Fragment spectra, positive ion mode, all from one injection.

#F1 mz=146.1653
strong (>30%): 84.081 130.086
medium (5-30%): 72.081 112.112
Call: C7H19N3, seen as [M+H]+; assigned to spermidine, NCCCCNCCCN. Some main peaks are unassigned, so the spectrum may be mixed. Elutes at 46 s.

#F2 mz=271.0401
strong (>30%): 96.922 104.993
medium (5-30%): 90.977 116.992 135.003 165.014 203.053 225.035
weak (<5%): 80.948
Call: Neutral losses: CH2O2 to 225.035, C6H12O6 to 90.977. Elutes at 51 s.

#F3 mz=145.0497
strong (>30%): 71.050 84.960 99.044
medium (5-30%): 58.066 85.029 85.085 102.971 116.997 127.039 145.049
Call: Composition C6H9O4+; not identified further. Elutes at 58 s.

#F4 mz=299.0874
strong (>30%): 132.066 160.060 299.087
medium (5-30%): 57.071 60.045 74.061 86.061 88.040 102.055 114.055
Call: Low-mass fragments fit 132.066 C5H10NO3+, 114.055 C5H8NO2+, 102.055 C4H8NO2+, 88.040 C3H6NO2+, 86.061 C4H8NO+, 74.061 C3H8NO+, 57.071 C4H9+. Elutes at 83 s.

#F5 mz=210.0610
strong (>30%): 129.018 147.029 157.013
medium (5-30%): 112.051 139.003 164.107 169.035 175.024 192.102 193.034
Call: [M+NH4]+ of C6H8O7, probably Citric acid, O=C(O)CC(O)(CC(=O)O)C(=O)O. Likely class: Carboxylic acids and derivatives. Estimated probability 0.90. Elutes at 87 s.
Candidates for C6H8O7 [M+NH4]+, with the chance of each: Citric acid, O=C(O)CC(O)(CC(=O)O)C(=O)O 90% | other 10%
Assigned peaks: 129.018 C5H5O4+ loss of CH7NO3 | 147.029 C5H7O5+ loss of CH5NO2 | 157.013 C6H5O5+ loss of 2 H2O + NH3 | 169.035 C4H9O7+ loss of C2H3N | 175.024 C6H7O6+ loss of H2O + NH3

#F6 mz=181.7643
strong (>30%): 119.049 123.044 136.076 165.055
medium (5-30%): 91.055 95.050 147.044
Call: Unassigned. Elutes at 91 s.

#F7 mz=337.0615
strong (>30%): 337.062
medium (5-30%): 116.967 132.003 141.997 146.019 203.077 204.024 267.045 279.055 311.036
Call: No confident match or formula. Elutes at 99 s.

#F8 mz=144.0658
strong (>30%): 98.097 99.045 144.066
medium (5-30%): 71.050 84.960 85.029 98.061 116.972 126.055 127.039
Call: Composition C6H10NO3+; not identified further. Estimated probability 1.00. Elutes at 109 s.
Assigned peaks: 71.050 C4H7O+ loss of C2H3NO2 | 85.029 C4H5O2+ loss of C2H5NO | 98.061 C5H8NO+ loss of CH2O2 | 99.045 C5H7O2+ loss of CH3NO | 126.055 C6H8NO2+ loss of H2O | 127.039 C6H7O3+ loss of NH3 | 144.066 precursor

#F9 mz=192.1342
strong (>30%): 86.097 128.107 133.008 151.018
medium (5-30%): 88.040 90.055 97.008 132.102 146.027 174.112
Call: Composition C7H18N3O3+; not identified further. A better scan would help confirm this. Some main peaks are unassigned, so the spectrum may be mixed. Elutes at 118 s.

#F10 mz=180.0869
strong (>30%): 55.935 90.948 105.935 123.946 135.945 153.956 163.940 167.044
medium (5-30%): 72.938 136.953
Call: Best ion formula, uncertain: C6H14NO5+. This ion alone may not settle the call. Some main peaks are unassigned, so the spectrum may be mixed. Elutes at 229 s.

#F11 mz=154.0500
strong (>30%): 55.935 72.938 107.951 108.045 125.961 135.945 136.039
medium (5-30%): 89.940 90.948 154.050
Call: Best ion formula, uncertain: C7H8NO3+. Some main peaks are unassigned, so the spectrum may be mixed. Elutes at 230 s.

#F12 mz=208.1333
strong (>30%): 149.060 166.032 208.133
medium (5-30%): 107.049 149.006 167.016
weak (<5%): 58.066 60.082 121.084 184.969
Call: Composition C12H18NO2+; not identified further. Elutes at 287 s.

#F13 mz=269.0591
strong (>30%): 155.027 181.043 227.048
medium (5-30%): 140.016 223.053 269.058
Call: Likely formula C11H12N2O4S ([M+H]+, ion C11H13N2O4S+). Estimated probability 0.85. Elutes at 288 s.
Assigned peaks: 140.016 C6H6NOS+ | 155.027 C6H7N2OS+ | 181.043 C8H9N2OS+ loss of C3H4O3 | 227.048 C9H11N2O3S+ loss of C2H2O | 269.058 precursor

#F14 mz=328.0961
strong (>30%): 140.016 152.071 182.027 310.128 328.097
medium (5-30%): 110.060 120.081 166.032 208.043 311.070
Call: Best ion formula, uncertain: C13H18N3O5S+. Estimated probability 0.72. Elutes at 289 s.
Assigned peaks: 110.060 C6H8NO+ | 120.081 C8H10N+ | 140.016 C6H6NOS+ | 152.071 C8H10NO2+ | 166.032 C8H8NOS+ | 182.027 C8H8NO2S+ | 208.043 C10H10NO2S+ | 328.097 precursor

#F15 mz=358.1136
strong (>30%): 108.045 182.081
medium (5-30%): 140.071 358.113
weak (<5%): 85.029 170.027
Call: [M+H]+ of C15H19NO9; a weak lead is COc1cc(NC(C)=O)ccc1OC1OC(C(=O)O)C(O)C(O)C1O or something close to it. Likely class: Organooxygen compounds. Estimated probability 0.66. Elutes at 294 s.
Candidates for C15H19NO9 [M+H]+, with the chance of each: COc1cc(NC(C)=O)ccc1OC1OC(C(=O)O)C(O)C(O)C1O 66% | COc1ccc(NC(C)=O)cc1OC1OC(C(=O)O)C(O)C(O)C1O (in silico) 3% | other 31%
Assigned peaks: 85.029 C4H5O2+ | 108.045 C6H6NO+ | 140.071 C7H10NO2+ | 182.081 C9H12NO3+ | 358.113 precursor

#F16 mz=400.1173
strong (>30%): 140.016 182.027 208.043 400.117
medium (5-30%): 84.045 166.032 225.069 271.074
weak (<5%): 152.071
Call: [M+H]+ of C16H21N3O7S, probably CC(=O)Nc1ccc(O)c(SCC(NC(=O)CCC(N)C(=O)O)C(=O)O)c1. Likely class: Carboxylic acids and derivatives. Estimated probability 0.77. Elutes at 295 s.
Candidates for C16H21N3O7S [M+H]+, with the chance of each: CC(=O)Nc1ccc(O)c(SCC(NC(=O)CCC(N)C(=O)O)C(=O)O)c1 77% | other 23%
Assigned peaks: 84.045 C4H6NO+ | 140.016 C6H6NOS+ | 152.071 C8H10NO2+ (piece *c1cc(NC(C)=O)ccc1O) | 166.032 C8H8NOS+ | 182.027 C8H8NO2S+ (piece *Sc1cc(NC(C)=O)ccc1O) | 208.043 C10H10NO2S+ | 225.069 C10H13N2O2S+ | 400.117 precursor

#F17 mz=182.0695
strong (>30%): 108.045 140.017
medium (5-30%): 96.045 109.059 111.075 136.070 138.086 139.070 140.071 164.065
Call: Low-mass fragments fit 140.071 C7H10NO2+, 108.045 C6H6NO+. Elutes at 295 s.

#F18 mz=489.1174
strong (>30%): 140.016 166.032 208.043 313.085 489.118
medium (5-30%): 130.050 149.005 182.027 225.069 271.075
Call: Likely formula C19H24N2O11S ([M+H]+, ion C19H25N2O11S+). Likely class: Carboxylic acids and derivatives. Estimated probability 0.98. Elutes at 296 s.
Candidates for C19H24N2O11S [M+H]+, with the chance of each: CC(=O)Nc1ccc(O)c(SCC(NC(C)=O)C(=O)OC2OC(C(=O)O)C(O)C(O)C2O)c1 (in silico) 14% | CC(=O)Nc1ccc(OC2OC(C(=O)O)C(O)C(O)C2O)c(SCC(NC(C)=O)C(=O)O)c1 (in silico) 9% | other 77%
Assigned peaks: 130.050 C5H8NO3+ | 140.016 C6H6NOS+ | 149.005 C8H5OS+ | 166.032 C8H8NOS+ | 182.027 C8H8NO2S+ | 208.043 C10H10NO2S+ | 271.075 C11H15N2O4S+ | 489.118 precursor

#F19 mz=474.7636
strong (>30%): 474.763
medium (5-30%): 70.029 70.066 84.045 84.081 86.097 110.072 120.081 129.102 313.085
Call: Low-mass fragments fit 129.102 C6H13N2O+, 120.081 C8H10N+, 110.072 C5H8N3+, 86.097 C5H12N+, 84.081 C5H10N+, 84.045 C4H6NO+, 70.066 C4H8N+, 70.029 C3H4NO+. Elutes at 296 s.

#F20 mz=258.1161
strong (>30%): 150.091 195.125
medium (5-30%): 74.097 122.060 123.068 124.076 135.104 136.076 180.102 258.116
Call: Likely formula C12H19NO3S ([M+H]+, ion C12H20NO3S+). Estimated probability 0.86. Elutes at 299 s.
Candidates for C12H19NO3S [M+H]+, with the chance of each: COCCCOc1ccnc(CS(C)=O)c1C 28% | other 72%
Assigned peaks: 74.097 C4H12N+ | 122.060 C7H8NO+ | 123.068 C7H9NO+• | 124.076 C7H10NO+ | 135.104 C9H13N+• | 136.076 C8H10NO+ | 150.091 C9H12NO+ | 180.102 C10H14NO2+ loss of C2H6OS | 195.125 C11H17NO2+• | 258.116 precursor

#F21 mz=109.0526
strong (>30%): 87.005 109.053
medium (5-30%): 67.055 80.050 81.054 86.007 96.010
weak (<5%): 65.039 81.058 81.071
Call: Low-mass fragments fit 80.050 C5H6N+, 67.055 C5H7+, 65.039 C5H5+. Elutes at 301 s.

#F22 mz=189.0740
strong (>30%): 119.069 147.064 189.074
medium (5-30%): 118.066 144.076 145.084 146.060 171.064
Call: Reads as siloxane background ion. Estimated probability 0.95. Elutes at 303 s.

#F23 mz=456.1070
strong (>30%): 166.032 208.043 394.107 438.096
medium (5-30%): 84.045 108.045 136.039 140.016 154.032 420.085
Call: Low-mass fragments fit 136.039 C7H6NO2+, 108.045 C6H6NO+, 84.045 C4H6NO+. Elutes at 306 s.

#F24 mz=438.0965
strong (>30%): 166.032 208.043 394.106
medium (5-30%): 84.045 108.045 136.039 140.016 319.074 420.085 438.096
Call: Low-mass fragments fit 108.045 C6H6NO+, 84.045 C4H6NO+. Elutes at 306 s.

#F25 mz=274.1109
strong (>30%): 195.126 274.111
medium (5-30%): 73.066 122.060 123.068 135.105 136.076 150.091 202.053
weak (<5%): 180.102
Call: Likely formula C12H19NO4S ([M+H]+, ion C12H20NO4S+). Estimated probability 0.77. Elutes at 308 s.
Candidates for C12H19NO4S [M+H]+, with the chance of each: COCCCOc1ccnc(CS(C)(=O)=O)c1C 48% | other 52%
Assigned peaks: 73.066 C4H9O+ | 122.060 C7H8NO+ | 123.068 C7H9NO+• | 135.105 C9H13N+• | 136.076 C8H10NO+ | 150.091 C9H12NO+ | 180.102 C10H14NO2+ loss of C2H6O2S | 195.126 C11H17NO2+• | 202.053 C8H12NO3S+ loss of C4H8O | 274.111 precursor

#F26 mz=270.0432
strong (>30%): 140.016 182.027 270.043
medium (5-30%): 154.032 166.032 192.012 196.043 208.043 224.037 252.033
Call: Tentatively 3-(5-acetamido-2-hydroxyphenyl)sulfanyl-2-oxopropanoic acid, CC(=O)Nc1ccc(O)c(SCC(=O)C(=O)O)c1 (C11H11NO5S, [M+H]+). Estimated probability 0.62. Elutes at 309 s.
Candidates for C11H11NO5S [M+H]+, with the chance of each: 3-(5-acetamido-2-hydroxyphenyl)sulfanyl-2-oxopropanoic acid, CC(=O)Nc1ccc(O)c(SCC(=O)C(=O)O)c1 62% | other 38%
Assigned peaks: 140.016 C6H6NOS+ | 154.032 C7H8NOS+ | 166.032 C8H8NOS+ | 182.027 C8H8NO2S+ loss of C3H4O3 | 192.012 C9H6NO2S+ loss of C2H6O3 | 196.043 C9H10NO2S+ loss of C2H2O3 | 208.043 C10H10NO2S+ loss of CH2O3 | 252.033 C11H10NO4S+ loss of H2O | 270.043 precursor

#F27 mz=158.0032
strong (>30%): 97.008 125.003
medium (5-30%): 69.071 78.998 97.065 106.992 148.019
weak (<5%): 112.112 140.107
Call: No confident match or formula. Elutes at 317 s.

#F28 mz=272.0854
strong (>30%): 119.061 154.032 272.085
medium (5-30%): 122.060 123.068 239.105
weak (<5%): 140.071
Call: [M+H]+ of C14H13N3OS, probably Cc1c(CSc2nc3ccccc3[nH]2)[nH]ccc1=O. Likely class: Benzimidazoles. Estimated probability 0.72. Elutes at 328 s.
Candidates for C14H13N3OS [M+H]+, with the chance of each: Cc1c(CSc2nc3ccccc3[nH]2)[nH]ccc1=O 72% | other 28%
Assigned peaks: 119.061 C7H7N2+ (piece *c1nc2ccccc2[nH]1) | 122.060 C7H8NO+ (piece *Cc1[nH]ccc(=O)c1C) | 123.068 C7H9NO+• | 154.032 C7H8NOS+ (piece *SCc1[nH]ccc(=O)c1C) | 272.085 precursor

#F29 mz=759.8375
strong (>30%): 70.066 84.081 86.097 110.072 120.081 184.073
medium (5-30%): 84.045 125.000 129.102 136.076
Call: Low-mass fragments fit 136.076 C8H10NO+, 129.102 C6H13N2O+, 120.081 C8H10N+, 110.072 C5H8N3+, 86.097 C5H12N+, 84.081 C5H10N+, 84.045 C4H6NO+, 70.066 C4H8N+. Elutes at 330 s.

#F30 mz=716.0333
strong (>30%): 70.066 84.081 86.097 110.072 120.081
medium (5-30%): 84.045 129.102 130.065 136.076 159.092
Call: Low-mass fragments fit 136.076 C8H10NO+, 130.065 C9H8N+, 129.102 C6H13N2O+, 120.081 C8H10N+, 110.072 C5H8N3+, 86.097 C5H12N+, 84.081 C5H10N+, 84.045 C4H6NO+, 70.066 C4H8N+. Elutes at 332 s.

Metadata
Source: Homo sapiens
Study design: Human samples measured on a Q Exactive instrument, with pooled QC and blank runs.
Method: Q Exactive
Dataset: data grenoble-08-06-2020-blabla
Accession: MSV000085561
